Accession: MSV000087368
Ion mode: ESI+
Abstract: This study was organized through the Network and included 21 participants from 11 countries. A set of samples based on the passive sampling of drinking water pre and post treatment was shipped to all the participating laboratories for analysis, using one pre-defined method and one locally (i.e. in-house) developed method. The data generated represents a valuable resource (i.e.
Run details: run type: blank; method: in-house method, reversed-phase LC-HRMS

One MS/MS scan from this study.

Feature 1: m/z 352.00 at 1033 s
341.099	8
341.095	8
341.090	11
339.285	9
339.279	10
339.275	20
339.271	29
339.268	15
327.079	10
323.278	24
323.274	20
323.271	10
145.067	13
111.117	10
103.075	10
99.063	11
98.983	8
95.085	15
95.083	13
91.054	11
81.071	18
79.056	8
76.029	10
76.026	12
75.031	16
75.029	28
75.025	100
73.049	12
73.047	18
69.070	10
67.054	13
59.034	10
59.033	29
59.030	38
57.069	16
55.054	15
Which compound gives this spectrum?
Fragments with one fitting formula: 111.117 C8H15+, 91.054 C7H7+, 69.070 C5H9+, 67.054 C5H7+, 57.069 C4H9+, 55.054 C4H7+. No formula scored well. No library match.
